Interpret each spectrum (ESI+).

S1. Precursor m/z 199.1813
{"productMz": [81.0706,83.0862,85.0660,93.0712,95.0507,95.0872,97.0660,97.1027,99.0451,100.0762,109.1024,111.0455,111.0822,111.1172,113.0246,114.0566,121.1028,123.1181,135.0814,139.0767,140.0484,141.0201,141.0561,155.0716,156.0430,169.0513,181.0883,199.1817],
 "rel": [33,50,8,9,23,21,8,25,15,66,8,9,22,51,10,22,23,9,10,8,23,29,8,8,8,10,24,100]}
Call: Tentative composition C11H23N2O+. Another ion of the same compound would help confirm this. It comes off at 6 s.

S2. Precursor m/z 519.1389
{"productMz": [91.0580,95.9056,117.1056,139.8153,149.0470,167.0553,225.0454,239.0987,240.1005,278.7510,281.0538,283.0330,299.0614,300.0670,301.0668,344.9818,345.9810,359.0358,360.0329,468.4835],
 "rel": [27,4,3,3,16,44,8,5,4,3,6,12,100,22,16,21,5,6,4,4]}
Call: Reads as siloxane background ion. It comes off at 10 s.

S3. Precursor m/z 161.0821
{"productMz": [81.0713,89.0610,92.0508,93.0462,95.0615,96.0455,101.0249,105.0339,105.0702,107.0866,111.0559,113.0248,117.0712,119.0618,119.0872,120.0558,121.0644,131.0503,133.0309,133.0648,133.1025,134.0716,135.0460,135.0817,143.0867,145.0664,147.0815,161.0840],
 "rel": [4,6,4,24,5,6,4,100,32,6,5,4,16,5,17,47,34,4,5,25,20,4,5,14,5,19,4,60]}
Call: Tentative composition C8H9N4+. It comes off at 10 s.

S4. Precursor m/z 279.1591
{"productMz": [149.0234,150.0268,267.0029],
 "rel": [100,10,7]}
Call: [M+H]+ of C16H22O4; a weak lead is Dibutyl phthalate, CCCCOC(=O)c1ccccc1C(=O)OCCCC or something close to it. Likely class: Benzene and substituted derivatives. A better scan would help confirm this. It comes off at 16 s.
Possible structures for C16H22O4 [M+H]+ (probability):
- Dibutyl phthalate, CCCCOC(=O)c1ccccc1C(=O)OCCCC (0.58)
- Diisobutyl phthalate, CC(C)COC(=O)c1ccccc1C(=O)OCC(C)C (0.10)
- something else (0.32)
Peak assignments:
- 149.0234 C8H5O3+

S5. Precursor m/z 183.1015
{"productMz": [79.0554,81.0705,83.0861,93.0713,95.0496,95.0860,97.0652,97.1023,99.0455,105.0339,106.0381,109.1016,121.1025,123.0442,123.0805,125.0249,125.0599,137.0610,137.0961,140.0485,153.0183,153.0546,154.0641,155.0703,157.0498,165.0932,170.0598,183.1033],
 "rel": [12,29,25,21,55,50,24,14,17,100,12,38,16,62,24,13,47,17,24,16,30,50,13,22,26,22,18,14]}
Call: Likely formula C10H14O3 ([M+H]+, ion C10H15O3+). It comes off at 17 s.
Peak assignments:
- 183.1033 precursor
- 155.0703 C8H11O3+ loss of C2H4
- 153.0546 C8H9O3+ loss of C2H6
- 137.0961 C9H13O+ loss of CH2O2
- 137.0610 C8H9O2+ loss of C2H6O
- 125.0599 C7H9O2+ loss of C3H6O
- 123.0805 C8H11O+ loss of C2H4O2
- 123.0442 C7H7O2+ loss of C3H8O
- 121.1025 C9H13+ loss of CH2O3
- 109.1016 C8H13+ loss of C2H2O3
- 105.0339 C7H5O+ loss of C3H10O2
- 97.1023 C7H13+ loss of C3H2O3
- 97.0652 C6H9O+ loss of C4H6O2
- 95.0860 C7H11+ loss of C3H4O3
- 95.0496 C6H7O+ loss of C4H8O2
- 83.0861 C6H11+
- 81.0705 C6H9+
- 79.0554 C6H7+

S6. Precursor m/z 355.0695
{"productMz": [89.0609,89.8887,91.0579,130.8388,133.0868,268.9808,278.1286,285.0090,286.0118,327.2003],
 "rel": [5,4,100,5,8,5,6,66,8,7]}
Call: Reads as siloxane background ion. A better scan would help confirm this. It comes off at 17 s.

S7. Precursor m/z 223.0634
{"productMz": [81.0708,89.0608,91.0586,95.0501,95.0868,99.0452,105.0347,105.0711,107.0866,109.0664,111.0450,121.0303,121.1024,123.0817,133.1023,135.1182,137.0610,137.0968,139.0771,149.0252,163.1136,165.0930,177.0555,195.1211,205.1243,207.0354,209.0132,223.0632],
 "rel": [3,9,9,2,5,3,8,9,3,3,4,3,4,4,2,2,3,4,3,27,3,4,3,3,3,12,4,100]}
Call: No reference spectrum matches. No confident formula. It comes off at 19 s.

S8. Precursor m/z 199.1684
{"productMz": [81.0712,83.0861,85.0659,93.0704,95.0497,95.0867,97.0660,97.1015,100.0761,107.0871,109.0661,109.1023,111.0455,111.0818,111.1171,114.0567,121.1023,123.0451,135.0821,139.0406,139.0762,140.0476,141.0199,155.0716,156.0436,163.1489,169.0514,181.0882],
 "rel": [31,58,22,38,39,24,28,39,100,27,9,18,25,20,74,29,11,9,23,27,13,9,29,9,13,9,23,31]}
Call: The ion is C12H23O2+. It comes off at 19 s.
Peak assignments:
- 163.1489 C12H19+ loss of 2 H2O
- 121.1023 C9H13+ loss of C3H10O2
- 111.1171 C8H15+ loss of C4H8O2
- 111.0818 C7H11O+ loss of C5H12O
- 109.1023 C8H13+ loss of C4H10O2
- 109.0661 C7H9O+ loss of C5H14O
- 97.1015 C7H13+
- 97.0660 C6H9O+
- 95.0867 C7H11+
- 95.0497 C6H7O+
- 93.0704 C7H9+
- 85.0659 C5H9O+
- 83.0861 C6H11+

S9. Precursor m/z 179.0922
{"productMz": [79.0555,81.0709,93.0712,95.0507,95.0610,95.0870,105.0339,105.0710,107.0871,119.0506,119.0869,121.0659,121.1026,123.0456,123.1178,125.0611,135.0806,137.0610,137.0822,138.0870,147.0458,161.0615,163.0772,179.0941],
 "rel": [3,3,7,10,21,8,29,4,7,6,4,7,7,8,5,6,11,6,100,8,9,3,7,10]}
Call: Tentative composition C8H11N4O+. A better scan would help confirm this. It comes off at 21 s.
Peak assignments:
- 179.0941 precursor
- 137.0822 C6H9N4+ loss of C2H2O
- 135.0806 C7H9N3+•
- 95.0610 C5H7N2+ loss of C3H4N2O

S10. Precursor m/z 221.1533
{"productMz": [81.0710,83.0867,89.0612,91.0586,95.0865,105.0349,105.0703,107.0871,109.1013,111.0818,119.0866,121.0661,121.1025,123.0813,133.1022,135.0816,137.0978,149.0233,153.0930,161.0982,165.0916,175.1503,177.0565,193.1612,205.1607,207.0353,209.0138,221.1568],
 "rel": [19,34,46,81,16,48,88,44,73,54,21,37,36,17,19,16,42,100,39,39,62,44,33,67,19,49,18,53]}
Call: Possibly a dimer of the ion at 111.0818. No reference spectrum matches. No confident formula. Mass differences fit C4H8 to 165.0916. Fragments with one fitting formula: 133.1022 C10H13+, 123.0813 C8H11O+, 109.1013 C8H13+, 105.0703 C8H9+. It comes off at 21 s.

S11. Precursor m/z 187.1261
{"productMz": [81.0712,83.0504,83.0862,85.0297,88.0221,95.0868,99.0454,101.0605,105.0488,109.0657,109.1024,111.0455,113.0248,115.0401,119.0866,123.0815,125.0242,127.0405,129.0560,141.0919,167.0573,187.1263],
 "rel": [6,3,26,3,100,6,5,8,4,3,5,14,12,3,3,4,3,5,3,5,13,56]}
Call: Likely formula C9H18N2S ([M+H]+, ion C9H19N2S+). A better scan would help confirm this. It comes off at 22 s.
Possible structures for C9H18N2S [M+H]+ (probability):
- 3-cyclohexyl-1,1-dimethylthiourea, CN(C)C(=S)NC1CCCCC1 (0.21)
- 3-butyl-2,3,6,7-tetrahydro-1,4-thiazepin-5-amine, CCCCC1CSCCC(N)=N1 (0.03)
- something else (0.76)
Peak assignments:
- 187.1263 precursor
- 109.1024 C8H13+ loss of CH6N2S
- 95.0868 C7H11+ loss of C2H8N2S
- 88.0221 C3H6NS+ loss of C6H13N
- 83.0862 C6H11+

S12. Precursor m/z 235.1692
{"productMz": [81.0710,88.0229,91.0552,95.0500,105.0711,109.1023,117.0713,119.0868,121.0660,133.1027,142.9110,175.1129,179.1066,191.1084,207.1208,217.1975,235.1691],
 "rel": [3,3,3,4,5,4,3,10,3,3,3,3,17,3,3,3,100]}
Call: Likely 3,5-Ditert-butyl-4-hydroxybenzaldehyde, CC(C)(C)c1cc(C=O)cc(C(C)(C)C)c1O (C15H22O2, [M+H]+). It comes off at 22 s.
Possible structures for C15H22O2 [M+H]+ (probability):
- 3,5-Ditert-butyl-4-hydroxybenzaldehyde, CC(C)(C)c1cc(C=O)cc(C(C)(C)C)c1O (0.81)
- something else (0.19)
Peak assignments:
- 235.1691 precursor
- 179.1066 C11H15O2+ (*c1cc(C=O)cc(C(C)(C)C)c1O)
- 175.1129 C12H15O+ loss of C3H8O
- 121.0660 C8H9O+
- 119.0868 C9H11+
- 117.0713 C9H9+
- 109.1023 C8H13+
- 105.0711 C8H9+
- 95.0500 C6H7O+
- 91.0552 C7H7+ benzyl/tropylium
- 81.0710 C6H9+

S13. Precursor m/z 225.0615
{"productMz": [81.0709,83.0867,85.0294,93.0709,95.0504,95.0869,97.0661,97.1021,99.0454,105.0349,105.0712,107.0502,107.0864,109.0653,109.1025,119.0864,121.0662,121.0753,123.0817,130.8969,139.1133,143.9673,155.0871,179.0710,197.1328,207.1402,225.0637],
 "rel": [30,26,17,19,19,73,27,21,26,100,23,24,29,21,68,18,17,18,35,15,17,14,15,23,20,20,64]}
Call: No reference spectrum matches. No confident formula. It comes off at 24 s.

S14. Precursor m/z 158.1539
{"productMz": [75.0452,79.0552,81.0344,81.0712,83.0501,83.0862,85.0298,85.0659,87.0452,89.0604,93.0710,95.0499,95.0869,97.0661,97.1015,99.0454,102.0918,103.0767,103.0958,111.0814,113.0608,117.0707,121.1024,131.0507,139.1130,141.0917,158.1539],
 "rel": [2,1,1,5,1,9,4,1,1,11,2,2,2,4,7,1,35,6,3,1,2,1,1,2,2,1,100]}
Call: Likely formula C9H19NO ([M+H]+, ion C9H20NO+). It comes off at 27 s.
Peak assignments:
- 158.1539 precursor
- 102.0918 C5H12NO+ loss of C4H8
- 97.1015 C7H13+ loss of C2H7NO
- 83.0862 C6H11+ loss of C3H9NO
- 83.0501 C5H7O+ loss of C4H13N

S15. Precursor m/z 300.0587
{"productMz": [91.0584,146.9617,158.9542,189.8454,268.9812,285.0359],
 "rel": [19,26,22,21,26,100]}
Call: Reads as siloxane background ion. A better scan would help confirm this. It comes off at 29 s.

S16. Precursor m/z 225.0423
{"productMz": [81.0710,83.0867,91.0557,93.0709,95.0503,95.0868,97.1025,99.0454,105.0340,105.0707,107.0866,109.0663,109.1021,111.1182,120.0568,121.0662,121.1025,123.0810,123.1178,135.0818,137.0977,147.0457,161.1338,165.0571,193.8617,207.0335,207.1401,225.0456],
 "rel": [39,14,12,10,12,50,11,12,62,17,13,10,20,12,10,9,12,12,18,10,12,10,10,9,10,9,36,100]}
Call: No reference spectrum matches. No confident formula. Mass differences fit H2O to 207.0335. Fragments with one fitting formula: 105.0707 C8H9+. It comes off at 30 s.

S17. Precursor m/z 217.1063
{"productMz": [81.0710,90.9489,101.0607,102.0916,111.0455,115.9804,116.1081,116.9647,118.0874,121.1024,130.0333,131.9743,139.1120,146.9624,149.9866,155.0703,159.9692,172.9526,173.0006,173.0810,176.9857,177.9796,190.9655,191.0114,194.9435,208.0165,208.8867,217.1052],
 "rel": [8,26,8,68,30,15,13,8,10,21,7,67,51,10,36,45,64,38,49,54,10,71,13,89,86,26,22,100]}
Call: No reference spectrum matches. No confident formula. Fragments with one fitting formula: 139.1120 C9H15O+. It comes off at 31 s.

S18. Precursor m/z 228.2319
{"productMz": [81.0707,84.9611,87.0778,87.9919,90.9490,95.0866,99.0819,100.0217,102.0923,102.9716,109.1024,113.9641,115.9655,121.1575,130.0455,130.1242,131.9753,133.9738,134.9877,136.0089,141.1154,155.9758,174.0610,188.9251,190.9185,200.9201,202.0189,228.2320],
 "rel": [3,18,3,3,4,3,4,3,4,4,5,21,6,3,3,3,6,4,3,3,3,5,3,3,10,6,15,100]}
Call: Tentative composition C14H30NO+. A better scan would help confirm this. It comes off at 31 s.

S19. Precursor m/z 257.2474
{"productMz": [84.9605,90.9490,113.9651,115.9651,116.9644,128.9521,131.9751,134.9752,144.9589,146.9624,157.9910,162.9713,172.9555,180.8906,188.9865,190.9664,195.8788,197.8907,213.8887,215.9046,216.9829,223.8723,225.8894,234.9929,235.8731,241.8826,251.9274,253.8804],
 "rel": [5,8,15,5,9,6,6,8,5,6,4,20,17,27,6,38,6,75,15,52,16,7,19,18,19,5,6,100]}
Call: Tentative composition C16H33O2+. A better scan would help confirm this. Some main peaks are unassigned, so the spectrum may be mixed. It comes off at 32 s.

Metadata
Listed for the study as a whole: Homo sapiens, environmental samples
Instrument: Orbitrap (Q-Exactive)
Preparation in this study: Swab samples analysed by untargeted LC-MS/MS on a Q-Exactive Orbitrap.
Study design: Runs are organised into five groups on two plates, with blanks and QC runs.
Material: swab
